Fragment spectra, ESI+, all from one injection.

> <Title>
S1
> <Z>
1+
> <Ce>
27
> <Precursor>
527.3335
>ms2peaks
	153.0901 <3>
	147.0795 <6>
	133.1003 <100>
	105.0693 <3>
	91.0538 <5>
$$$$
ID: C32H47O6+; most likely C32H46O6 as [M+H]+. No structure assigned. tR 6.6 min.
Assigned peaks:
m/z 91.0538 C7H7+
m/z 133.1003 C10H13+
m/z 147.0795 C10H11O+

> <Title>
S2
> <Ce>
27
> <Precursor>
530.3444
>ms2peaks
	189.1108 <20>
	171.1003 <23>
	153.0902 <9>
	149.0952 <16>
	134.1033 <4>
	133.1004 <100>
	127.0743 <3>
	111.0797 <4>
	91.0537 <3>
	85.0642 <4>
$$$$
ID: C31H48NO6+; most likely C31H44O6 as [M+NH4]+. No structure assigned. Likely class: Benzene and substituted derivatives. tR 6.6 min.
Assigned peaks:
m/z 85.0642 C5H9O+
m/z 111.0797 C7H11O+
m/z 133.1004 C10H13+
m/z 149.0952 C10H13O+
m/z 153.0902 C9H13O2+
m/z 171.1003 C9H15O3+
m/z 189.1108 C9H17O4+

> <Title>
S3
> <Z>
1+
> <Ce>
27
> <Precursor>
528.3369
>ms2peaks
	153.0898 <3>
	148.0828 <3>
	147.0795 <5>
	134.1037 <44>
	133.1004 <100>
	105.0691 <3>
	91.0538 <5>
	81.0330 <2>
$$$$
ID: Ion formula probably C32H47O6+. The selected precursor is its M+1 isotope peak. tR 6.6 min.

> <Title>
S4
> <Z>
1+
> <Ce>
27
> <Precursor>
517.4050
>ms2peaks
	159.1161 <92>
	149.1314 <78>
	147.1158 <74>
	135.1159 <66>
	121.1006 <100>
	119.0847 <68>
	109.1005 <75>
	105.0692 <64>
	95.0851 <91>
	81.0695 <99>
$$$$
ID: Ion formula probably C32H54NO4+. The selected precursor is its M+1 isotope peak. tR 6.6 min.

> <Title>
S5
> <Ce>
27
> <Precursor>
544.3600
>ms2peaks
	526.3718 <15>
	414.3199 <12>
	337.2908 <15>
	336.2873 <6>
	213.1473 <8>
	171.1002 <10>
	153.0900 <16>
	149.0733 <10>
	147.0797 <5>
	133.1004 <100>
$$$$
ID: Ion formula probably C32H50NO6+. This ion alone may not settle the call. The spectrum may be mixed. tR 6.6 min.
Assigned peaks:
m/z 133.1004 C10H13+
m/z 147.0797 C10H11O+
m/z 153.0900 C9H13O2+
m/z 171.1002 C9H15O3+
m/z 213.1473 C12H21O3+
m/z 336.2873 C21H38NO2+
m/z 414.3199 C23H44NO5+

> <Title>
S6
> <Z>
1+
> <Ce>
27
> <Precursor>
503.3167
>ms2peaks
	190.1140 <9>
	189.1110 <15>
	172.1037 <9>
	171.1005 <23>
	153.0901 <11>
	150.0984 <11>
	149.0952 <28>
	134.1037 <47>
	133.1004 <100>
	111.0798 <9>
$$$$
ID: Likely CCCc1ccc(C2OC(C(O)CO)C3OC(c4ccc(CCC)cc4)OC(CCC)C3O2)cc1 (C29H40O6, [M+NH4]+). Likely class: Benzene and substituted derivatives. The selected precursor is its M+1 isotope peak. tR 6.6 min.

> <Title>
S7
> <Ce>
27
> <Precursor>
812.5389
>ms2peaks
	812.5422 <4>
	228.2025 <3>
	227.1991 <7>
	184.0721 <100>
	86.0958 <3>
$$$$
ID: Likely the lipid PC 36:5;O2 (C44H78NO10P, [M+H]+). tR 6.7 min.
Assigned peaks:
m/z 184.0721 C5H15NO4P+
m/z 227.1991 C14H27O2+
m/z 812.5422 C44H79NO10P+ (precursor)

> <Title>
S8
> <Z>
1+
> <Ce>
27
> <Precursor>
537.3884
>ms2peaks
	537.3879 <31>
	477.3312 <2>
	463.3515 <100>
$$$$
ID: Ion formula probably C33H54NaO4+. tR 6.7 min.
Assigned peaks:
m/z 463.3515 C30H48NaO2+ (loss of C3H6O2)
m/z 537.3879 C33H54NaO4+ (precursor)

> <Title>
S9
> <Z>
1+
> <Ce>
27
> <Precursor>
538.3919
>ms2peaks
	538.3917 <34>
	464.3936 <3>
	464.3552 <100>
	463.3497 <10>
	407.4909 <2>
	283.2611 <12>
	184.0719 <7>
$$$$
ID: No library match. Formula candidates: C27H56NO9+ (score 0.09, explains 67%). tR 6.7 min.

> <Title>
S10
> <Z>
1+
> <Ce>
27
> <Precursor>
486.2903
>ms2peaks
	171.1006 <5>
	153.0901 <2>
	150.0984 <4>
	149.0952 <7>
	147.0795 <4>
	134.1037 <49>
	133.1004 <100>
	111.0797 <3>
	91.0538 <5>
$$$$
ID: Tentatively CCCc1ccc(C2OC(C(O)CO)C3OC(c4ccc(CCC)cc4)OC(CCC)C3O2)cc1 (C29H40O6, [M+H]+). The selected precursor is its M+1 isotope peak. tR 6.7 min.

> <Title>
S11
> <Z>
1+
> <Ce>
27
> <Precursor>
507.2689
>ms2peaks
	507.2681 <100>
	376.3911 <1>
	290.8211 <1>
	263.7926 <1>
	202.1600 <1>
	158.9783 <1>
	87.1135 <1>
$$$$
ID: Ion formula C29H40NaO6+; adduct and structure open. This ion alone may not settle the call. tR 6.7 min.

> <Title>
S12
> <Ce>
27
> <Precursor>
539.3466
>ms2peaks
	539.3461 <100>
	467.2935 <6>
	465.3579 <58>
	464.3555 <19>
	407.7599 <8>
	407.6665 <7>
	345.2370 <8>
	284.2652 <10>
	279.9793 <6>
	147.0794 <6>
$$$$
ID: Ion formula probably C32H52KO4+. This ion alone may not settle the call. tR 6.7 min.

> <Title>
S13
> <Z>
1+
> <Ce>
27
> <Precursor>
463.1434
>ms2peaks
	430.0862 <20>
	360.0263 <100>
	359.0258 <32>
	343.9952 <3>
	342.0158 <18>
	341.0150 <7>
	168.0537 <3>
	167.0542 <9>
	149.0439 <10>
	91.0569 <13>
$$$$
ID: Reads as siloxane background ion. A better scan would help confirm this. tR 6.7 min.

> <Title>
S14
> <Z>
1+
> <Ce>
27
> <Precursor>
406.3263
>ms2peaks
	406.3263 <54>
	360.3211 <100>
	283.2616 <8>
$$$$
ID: Ion formula probably C23H45NNaO3+. A better scan would help confirm this. tR 6.7 min.
Possible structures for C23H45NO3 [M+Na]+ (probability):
14% Serinolamide A, CCCCCCCCCCCCCC=CCCC(=O)N(C)C(CO)COC
86% none of these
Assigned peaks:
m/z 283.2616 C18H35O2+
m/z 360.3211 C22H43NNaO+ (loss of CH2O2)
m/z 406.3263 C23H45NNaO3+ (precursor)

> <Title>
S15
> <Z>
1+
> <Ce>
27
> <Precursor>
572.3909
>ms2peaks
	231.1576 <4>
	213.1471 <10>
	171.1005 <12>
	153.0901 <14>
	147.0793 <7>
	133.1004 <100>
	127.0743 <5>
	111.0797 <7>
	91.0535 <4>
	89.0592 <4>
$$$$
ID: C34H54NO6+; most likely C34H50O6 as [M+NH4]+. No structure assigned. tR 6.7 min.
Assigned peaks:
m/z 111.0797 C7H11O+
m/z 127.0743 C7H11O2+
m/z 133.1004 C10H13+
m/z 147.0793 C10H11O+
m/z 153.0901 C9H13O2+
m/z 171.1005 C9H15O3+
m/z 213.1471 C12H21O3+

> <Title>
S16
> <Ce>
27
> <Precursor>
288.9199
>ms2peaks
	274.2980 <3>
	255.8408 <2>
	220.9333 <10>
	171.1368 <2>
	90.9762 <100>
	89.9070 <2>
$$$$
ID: Reads as inorganic or metal-containing ion. tR 6.7 min.

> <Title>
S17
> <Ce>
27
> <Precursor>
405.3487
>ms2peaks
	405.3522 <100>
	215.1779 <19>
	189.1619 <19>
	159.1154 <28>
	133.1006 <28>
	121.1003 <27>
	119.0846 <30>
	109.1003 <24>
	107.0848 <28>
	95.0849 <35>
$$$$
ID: Ion formula probably C30H45+. tR 6.7 min.
Assigned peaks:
m/z 95.0849 C7H11+
m/z 107.0848 C8H11+
m/z 109.1003 C8H13+
m/z 119.0846 C9H11+
m/z 121.1003 C9H13+
m/z 133.1006 C10H13+
m/z 159.1154 C12H15+
m/z 189.1619 C14H21+
m/z 215.1779 C16H23+
m/z 405.3522 C30H45+ (precursor)

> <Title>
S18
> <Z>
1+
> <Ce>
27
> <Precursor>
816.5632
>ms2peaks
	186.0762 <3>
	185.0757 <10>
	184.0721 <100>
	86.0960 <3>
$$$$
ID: Ion formula probably C44H81NO10P+. Likely class: Glycerophospholipids. The selected precursor is its M+2 isotope peak. tR 6.7 min.

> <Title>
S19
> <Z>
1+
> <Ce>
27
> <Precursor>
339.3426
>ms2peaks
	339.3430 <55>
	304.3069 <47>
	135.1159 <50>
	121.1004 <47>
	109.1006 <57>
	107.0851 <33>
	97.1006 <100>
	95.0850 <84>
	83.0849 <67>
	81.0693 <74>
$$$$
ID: A weak lead: FA 22:1 amide, C22H43NO, [M+H]+. The selected precursor is its M+1 isotope peak. tR 6.7 min.

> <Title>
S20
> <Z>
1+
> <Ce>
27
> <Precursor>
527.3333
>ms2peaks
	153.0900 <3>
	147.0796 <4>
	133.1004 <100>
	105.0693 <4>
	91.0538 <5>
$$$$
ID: C32H47O6+; most likely C32H46O6 as [M+H]+. No structure assigned. tR 6.7 min.
Assigned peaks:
m/z 91.0538 C7H7+
m/z 133.1004 C10H13+
m/z 147.0796 C10H11O+

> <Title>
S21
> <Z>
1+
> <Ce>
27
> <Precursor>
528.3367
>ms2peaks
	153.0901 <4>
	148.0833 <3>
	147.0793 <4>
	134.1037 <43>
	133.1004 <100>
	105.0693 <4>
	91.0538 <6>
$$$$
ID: C32H47O6+; most likely C32H46O6 as [M+H]+. No structure assigned. The selected precursor is its M+1 isotope peak. tR 6.7 min.

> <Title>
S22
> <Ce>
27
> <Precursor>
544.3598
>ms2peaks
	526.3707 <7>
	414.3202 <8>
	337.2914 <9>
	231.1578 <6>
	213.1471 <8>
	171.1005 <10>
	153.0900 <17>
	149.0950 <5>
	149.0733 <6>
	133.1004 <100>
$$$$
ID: Ion formula probably C32H50NO6+. tR 6.7 min.
Assigned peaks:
m/z 133.1004 C10H13+
m/z 149.0950 C10H13O+
m/z 153.0900 C9H13O2+
m/z 171.1005 C9H15O3+
m/z 213.1471 C12H21O3+
m/z 231.1578 C12H23O4+
m/z 414.3202 C23H44NO5+

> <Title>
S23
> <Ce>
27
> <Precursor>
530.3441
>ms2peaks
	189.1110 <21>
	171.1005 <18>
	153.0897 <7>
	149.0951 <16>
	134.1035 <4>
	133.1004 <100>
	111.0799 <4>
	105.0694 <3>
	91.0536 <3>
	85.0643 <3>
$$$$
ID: C31H48NO6+; most likely C31H44O6 as [M+NH4]+. No structure assigned. tR 6.7 min.
Assigned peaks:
m/z 133.1004 C10H13+
m/z 149.0951 C10H13O+
m/z 153.0897 C9H13O2+
m/z 171.1005 C9H15O3+
m/z 189.1110 C9H17O4+

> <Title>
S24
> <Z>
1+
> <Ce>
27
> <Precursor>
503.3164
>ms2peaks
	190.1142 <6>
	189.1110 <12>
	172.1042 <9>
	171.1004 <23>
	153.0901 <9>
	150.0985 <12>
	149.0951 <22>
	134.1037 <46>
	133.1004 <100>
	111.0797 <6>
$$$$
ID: Likely CCCc1ccc(C2OC(C(O)CO)C3OC(c4ccc(CCC)cc4)OC(CCC)C3O2)cc1 (C29H40O6, [M+NH4]+). Likely class: Benzene and substituted derivatives. The selected precursor is its M+1 isotope peak. tR 6.7 min.

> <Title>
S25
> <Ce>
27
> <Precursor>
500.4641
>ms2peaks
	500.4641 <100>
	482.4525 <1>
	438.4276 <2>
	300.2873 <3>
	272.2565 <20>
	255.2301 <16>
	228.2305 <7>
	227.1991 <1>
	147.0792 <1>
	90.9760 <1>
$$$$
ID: Ion formula probably C30H62NO4+. tR 6.8 min.
Assigned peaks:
m/z 147.0792 C10H11O+
m/z 227.1991 C14H27O2+
m/z 228.2305 C14H30NO+
m/z 255.2301 C16H31O2+
m/z 272.2565 C16H34NO2+
m/z 300.2873 C18H38NO2+
m/z 438.4276 C28H56NO2+ (loss of C2H6O2)
m/z 482.4525 C30H60NO3+ (loss of H2O)
m/z 500.4641 C30H62NO4+ (precursor)

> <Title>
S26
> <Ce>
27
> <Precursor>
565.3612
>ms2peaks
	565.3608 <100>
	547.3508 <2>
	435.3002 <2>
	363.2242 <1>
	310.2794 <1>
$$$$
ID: C29H54N2NaO5S+; most likely C29H54N2O5S as [M+Na]+. No structure assigned. Likely class: Fatty Acyls. This ion alone may not settle the call. tR 6.8 min.
Assigned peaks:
m/z 363.2242 C18H32N2NaO4+
m/z 547.3508 C29H52N2NaO4S+ (loss of H2O)
m/z 565.3608 C29H54N2NaO5S+ (precursor)

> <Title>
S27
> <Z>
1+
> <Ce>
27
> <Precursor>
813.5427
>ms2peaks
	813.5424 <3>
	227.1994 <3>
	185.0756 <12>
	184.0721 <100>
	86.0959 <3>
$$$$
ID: Ion formula C44H79NO10P+; adduct and structure open. Likely class: Glycerophospholipids. The selected precursor is its M+1 isotope peak. tR 6.8 min.

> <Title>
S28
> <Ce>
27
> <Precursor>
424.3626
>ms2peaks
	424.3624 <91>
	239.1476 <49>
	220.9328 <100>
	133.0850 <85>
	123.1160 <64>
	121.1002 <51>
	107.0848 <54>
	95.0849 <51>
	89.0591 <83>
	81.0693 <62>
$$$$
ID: Ion formula probably C22H50NO6+. The call may need more than this one scan. tR 6.8 min.
Assigned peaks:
m/z 81.0693 C6H9+
m/z 95.0849 C7H11+
m/z 107.0848 C8H11+
m/z 121.1002 C9H13+
m/z 123.1160 C9H15+
m/z 239.1476 C10H23O6+
m/z 424.3624 C22H50NO6+ (precursor)

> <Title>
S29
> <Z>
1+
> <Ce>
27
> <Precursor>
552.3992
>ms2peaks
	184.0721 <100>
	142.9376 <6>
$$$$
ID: Likely the lipid LPC 20:0 or its isomer PC O-20:0 (C28H58NO7P, [M+H]+). tR 6.8 min.
Assigned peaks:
m/z 184.0721 C5H15NO4P+

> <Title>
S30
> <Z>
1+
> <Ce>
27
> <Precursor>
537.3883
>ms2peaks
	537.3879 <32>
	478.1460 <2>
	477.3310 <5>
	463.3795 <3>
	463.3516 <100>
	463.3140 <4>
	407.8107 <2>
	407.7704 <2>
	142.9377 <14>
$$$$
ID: Ion formula probably C33H54NaO4+. tR 6.8 min.
Assigned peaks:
m/z 477.3310 C30H46NaO3+ (loss of C3H8O)
m/z 537.3879 C33H54NaO4+ (precursor)

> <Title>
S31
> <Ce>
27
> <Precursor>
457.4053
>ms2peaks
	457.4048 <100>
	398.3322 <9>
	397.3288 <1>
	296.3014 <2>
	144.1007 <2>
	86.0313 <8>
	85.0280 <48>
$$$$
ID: Ion formula C27H54NO4+; adduct and structure open. The selected precursor is its M+1 isotope peak. tR 6.8 min.

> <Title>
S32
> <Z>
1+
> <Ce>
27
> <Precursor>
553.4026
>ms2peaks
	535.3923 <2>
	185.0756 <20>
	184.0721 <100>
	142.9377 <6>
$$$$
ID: Likely the lipid LPC 20:0 or its isomer PC O-20:0 (C28H58NO7P, [M+H]+). The selected precursor is its M+1 isotope peak. tR 6.8 min.

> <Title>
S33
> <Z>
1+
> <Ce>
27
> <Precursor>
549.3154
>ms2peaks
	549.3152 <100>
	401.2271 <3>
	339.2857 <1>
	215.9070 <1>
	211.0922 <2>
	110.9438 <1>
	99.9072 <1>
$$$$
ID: Ion formula probably C32H46NaO6+. This ion alone may not settle the call. tR 6.8 min.
Assigned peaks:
m/z 211.0922 C9H16NaO4+
m/z 401.2271 C22H34NaO5+
m/z 549.3152 C32H46NaO6+ (precursor)

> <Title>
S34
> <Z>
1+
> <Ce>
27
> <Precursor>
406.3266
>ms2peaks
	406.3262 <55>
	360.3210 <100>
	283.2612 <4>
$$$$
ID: Ion formula probably C23H45NNaO3+. A better scan would help confirm this. tR 6.8 min.
Possible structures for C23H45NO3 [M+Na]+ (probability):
17% Serinolamide A, CCCCCCCCCCCCCC=CCCC(=O)N(C)C(CO)COC
83% none of these
Assigned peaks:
m/z 360.3210 C22H43NNaO+ (loss of CH2O2)
m/z 406.3262 C23H45NNaO3+ (precursor)

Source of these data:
Source: Helicoverpa armigera
Acquired on: Thermo Fusion Tribrid Orbitrap
Time: late response (48 h)
Material: whole larvae
Treatment: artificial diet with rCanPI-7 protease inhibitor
Method: positive mode
Medium: artificial diet
Sample: sample source: Late
Title: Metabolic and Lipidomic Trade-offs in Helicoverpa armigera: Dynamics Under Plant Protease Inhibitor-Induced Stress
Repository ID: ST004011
